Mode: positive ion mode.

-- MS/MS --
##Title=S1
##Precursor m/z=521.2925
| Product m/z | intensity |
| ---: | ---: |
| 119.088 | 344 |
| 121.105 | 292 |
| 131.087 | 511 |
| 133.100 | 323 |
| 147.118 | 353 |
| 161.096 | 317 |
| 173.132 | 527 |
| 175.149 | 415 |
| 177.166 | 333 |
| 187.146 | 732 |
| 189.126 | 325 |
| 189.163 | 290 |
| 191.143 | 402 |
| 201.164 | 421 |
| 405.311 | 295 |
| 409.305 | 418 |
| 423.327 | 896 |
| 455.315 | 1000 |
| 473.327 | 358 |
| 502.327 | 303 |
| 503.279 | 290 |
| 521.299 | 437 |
Ion formula probably C29H45O6S+. Another ion of the same compound would help confirm this. It comes off at 5.3 min.
Fragment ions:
m/z 521.299 C29H45O6S+ precursor
m/z 473.327 C29H45O5+
m/z 455.315 C29H43O4+
m/z 423.327 C29H43O2+
m/z 201.164 C15H21+
m/z 191.143 C13H19O+
m/z 189.163 C14H21+
m/z 189.126 C13H17O+
m/z 175.149 C13H19+
m/z 173.132 C13H17+
m/z 161.096 C11H13O+
m/z 147.118 C11H15+
m/z 133.100 C10H13+
m/z 131.087 C10H11+
m/z 119.088 C6H15S+

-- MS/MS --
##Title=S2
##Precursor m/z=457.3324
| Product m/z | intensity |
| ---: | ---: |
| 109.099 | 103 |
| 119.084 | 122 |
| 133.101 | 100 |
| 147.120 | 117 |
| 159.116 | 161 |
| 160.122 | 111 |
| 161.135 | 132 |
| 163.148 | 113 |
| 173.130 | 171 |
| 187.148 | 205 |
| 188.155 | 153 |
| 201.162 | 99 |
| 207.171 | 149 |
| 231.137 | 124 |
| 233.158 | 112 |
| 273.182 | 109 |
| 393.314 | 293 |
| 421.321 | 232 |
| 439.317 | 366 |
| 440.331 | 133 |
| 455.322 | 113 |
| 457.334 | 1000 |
Likely formula C29H44O4 ([M+H]+, ion C29H45O4+). It comes off at 5.3 min.

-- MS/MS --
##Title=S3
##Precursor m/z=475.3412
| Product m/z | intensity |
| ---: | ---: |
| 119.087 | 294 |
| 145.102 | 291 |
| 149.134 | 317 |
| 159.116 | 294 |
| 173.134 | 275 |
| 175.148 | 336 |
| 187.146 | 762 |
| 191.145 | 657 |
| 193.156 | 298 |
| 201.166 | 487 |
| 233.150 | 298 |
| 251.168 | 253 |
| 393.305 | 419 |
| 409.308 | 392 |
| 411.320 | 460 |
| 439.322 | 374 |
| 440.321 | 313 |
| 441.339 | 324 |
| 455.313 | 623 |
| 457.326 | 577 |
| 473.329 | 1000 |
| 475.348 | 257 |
Composition C29H47O5+; not identified further. It comes off at 5.3 min.

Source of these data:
Source: Mus musculus
Instrument: Bruker impact HD (Q-TOF)
Preparation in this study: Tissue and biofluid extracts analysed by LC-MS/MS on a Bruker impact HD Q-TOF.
Sample metadata: treatment: poly(I:C) (maternal immune stimulation); time: embryonic day 17.5
Study: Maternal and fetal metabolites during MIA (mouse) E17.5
